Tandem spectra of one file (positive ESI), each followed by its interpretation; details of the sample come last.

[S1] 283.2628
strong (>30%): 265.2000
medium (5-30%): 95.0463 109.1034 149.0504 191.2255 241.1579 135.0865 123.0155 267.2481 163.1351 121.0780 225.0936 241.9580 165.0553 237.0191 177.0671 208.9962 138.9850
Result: Tentative composition C18H35O2+. Much of the strong signal is not assigned to this ion. Retention 57.8 min. CE 35.

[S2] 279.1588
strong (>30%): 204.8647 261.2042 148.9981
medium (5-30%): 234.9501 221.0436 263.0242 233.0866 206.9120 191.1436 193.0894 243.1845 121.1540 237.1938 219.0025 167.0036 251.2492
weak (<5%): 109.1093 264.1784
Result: Tentative composition C16H23O4+. This scan alone may not settle the call. Much of the strong signal is not assigned to this ion. Retention 58.3 min. CE 35.

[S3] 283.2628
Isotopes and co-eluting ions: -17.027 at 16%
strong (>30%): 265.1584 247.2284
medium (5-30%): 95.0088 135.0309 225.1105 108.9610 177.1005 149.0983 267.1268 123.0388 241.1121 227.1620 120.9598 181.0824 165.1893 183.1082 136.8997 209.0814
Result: Tentative composition C18H35O2+. Much of the strong signal is not assigned to this ion. Retention 58.6 min. CE 35.

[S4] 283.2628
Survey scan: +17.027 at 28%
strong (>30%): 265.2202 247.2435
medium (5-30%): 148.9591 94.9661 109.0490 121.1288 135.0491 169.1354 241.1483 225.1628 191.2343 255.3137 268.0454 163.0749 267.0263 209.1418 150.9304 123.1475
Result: Tentative composition C18H35O2+. Much of the strong signal is not assigned to this ion. Retention 57.2 min. CE 35.

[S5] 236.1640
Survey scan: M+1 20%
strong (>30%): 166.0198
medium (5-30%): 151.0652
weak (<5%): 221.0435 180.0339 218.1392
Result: Ion formula C14H22NO2+; adduct and structure open. This scan alone may not settle the call. Much of the strong signal is not assigned to this ion. Retention 58.6 min. CE 35.

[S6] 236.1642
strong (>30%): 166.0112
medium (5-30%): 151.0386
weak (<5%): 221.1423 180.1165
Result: Tentative composition C14H22NO2+. This scan alone may not settle the call. Much of the strong signal is not assigned to this ion. Retention 57.4 min. CE 35.

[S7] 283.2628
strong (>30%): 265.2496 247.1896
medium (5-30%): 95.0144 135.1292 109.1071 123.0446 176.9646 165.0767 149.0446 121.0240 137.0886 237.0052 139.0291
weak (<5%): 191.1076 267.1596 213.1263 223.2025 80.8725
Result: Likely formula C18H34O2 ([M+H]+, ion C18H35O2+). Retention 57.7 min. CE 35.

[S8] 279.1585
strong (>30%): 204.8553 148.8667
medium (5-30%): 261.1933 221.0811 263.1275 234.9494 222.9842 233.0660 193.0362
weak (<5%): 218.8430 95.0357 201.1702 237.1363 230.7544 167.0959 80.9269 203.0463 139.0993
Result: Tentative composition C16H23O4+. Much of the strong signal is not assigned to this ion. Retention 58.4 min. CE 35.

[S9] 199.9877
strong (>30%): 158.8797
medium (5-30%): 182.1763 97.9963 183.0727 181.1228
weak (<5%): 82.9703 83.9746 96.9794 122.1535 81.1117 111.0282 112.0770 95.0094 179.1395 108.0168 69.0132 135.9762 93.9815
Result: Reads as inorganic or metal-containing ion. This scan alone may not settle the call. Confidence 0.78. Retention 58.5 min. CE 35.

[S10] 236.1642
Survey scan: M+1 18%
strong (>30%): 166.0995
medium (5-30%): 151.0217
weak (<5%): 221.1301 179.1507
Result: Tentative composition C14H22NO2+. Confidence 0.68. Retention 57.3 min. CE 35.
Annotated peaks: 166.0995 C10H14O2+•

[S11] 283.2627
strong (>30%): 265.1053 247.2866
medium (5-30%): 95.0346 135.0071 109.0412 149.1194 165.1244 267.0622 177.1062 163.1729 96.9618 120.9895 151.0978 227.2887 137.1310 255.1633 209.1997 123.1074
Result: Losses from the precursor: HCl to 247.2866. Retention 55.0 min. CE 35.

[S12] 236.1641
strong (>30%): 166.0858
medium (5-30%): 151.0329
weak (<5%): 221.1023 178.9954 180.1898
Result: Likely formula C14H21NO2 ([M+H]+, ion C14H22NO2+). Confidence 0.74. Retention 57.8 min. CE 35.
Chance of each structure for C14H21NO2 [M+H]+: Padimate A, CCCCCOC(=O)c1ccc(N(C)C)cc1, p=28% | none of these, p=72%
Annotated peaks: 166.0858 C9H12NO2+ loss of C5H10

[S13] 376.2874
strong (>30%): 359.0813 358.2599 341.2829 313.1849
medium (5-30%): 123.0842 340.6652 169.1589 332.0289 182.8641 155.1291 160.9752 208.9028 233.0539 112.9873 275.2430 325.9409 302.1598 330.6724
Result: Unknown. The spectrum may be mixed. Retention 57.6 min. CE 35.

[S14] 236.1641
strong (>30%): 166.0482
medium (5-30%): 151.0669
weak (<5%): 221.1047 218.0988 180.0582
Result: Ion formula C14H22NO2+; adduct and structure open. This scan alone may not settle the call. Much of the strong signal is not assigned to this ion. Retention 57.8 min. CE 35.

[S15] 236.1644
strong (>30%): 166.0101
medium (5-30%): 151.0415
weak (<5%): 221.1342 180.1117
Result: Tentative composition C14H22NO2+. This scan alone may not settle the call. Much of the strong signal is not assigned to this ion. Retention 54.9 min. CE 35.

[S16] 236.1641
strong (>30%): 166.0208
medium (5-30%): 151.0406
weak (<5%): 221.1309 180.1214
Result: Ion formula C14H22NO2+; adduct and structure open. This scan alone may not settle the call. Much of the strong signal is not assigned to this ion. Retention 58.7 min. CE 35.

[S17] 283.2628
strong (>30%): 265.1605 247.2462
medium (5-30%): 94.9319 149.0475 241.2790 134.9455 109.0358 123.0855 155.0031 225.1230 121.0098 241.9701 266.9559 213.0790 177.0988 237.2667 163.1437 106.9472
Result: Tentative composition C18H35O2+. Much of the strong signal is not assigned to this ion. Retention 58.2 min. CE 35.

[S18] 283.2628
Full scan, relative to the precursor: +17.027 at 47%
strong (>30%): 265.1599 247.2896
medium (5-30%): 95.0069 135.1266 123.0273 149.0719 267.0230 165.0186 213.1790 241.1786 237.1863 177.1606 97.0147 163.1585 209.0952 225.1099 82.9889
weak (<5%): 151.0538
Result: Tentative composition C18H35O2+. Much of the strong signal is not assigned to this ion. Retention 55.4 min. CE 35.

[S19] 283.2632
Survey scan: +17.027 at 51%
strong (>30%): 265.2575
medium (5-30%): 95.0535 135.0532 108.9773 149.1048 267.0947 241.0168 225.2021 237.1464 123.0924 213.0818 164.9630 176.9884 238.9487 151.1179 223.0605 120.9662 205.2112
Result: Likely formula C18H34O2 ([M+H]+, ion C18H35O2+). Much of the strong signal is not assigned to this ion. Retention 55.9 min. CE 35.

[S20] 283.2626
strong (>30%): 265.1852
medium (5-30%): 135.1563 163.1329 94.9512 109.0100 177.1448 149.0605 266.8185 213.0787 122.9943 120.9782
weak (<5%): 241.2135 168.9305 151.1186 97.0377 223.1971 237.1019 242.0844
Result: Tentative composition C18H35O2+. This scan alone may not settle the call. Much of the strong signal is not assigned to this ion. Retention 55.9 min. CE 35.

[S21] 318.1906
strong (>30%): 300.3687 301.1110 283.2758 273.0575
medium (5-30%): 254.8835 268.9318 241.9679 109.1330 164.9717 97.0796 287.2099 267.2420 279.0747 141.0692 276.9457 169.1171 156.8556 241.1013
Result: Not annotated. Retention 57.5 min. CE 35.

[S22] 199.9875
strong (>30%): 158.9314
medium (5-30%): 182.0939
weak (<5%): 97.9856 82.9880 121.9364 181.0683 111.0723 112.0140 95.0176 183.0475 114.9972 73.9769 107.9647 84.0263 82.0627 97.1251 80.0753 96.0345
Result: Reads as inorganic or metal-containing ion. This scan alone may not settle the call. Confidence 0.78. Retention 54.9 min. CE 35.

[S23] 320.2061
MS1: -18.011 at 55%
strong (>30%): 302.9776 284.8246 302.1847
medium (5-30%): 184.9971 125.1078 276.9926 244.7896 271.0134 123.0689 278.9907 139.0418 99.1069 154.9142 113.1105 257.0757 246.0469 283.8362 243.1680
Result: Not annotated. Retention 56.3 min. CE 35.

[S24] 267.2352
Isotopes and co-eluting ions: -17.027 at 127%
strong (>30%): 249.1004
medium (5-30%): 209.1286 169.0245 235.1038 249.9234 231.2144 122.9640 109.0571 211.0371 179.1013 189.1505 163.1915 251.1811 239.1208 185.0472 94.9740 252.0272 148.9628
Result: Losses from the precursor: 2 H2O to 231.2144. Retention 55.8 min. CE 35.

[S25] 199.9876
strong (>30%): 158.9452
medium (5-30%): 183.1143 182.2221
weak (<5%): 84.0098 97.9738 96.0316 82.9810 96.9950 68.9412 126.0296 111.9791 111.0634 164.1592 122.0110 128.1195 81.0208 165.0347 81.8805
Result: Reads as inorganic or metal-containing ion. This scan alone may not settle the call. Confidence 0.78. Retention 58.6 min. CE 35.

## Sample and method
Acquired on: LTQ-FT (Thermo Fisher Scientific)
Run details: blank injection
Study: LC-MS analysis of parsley
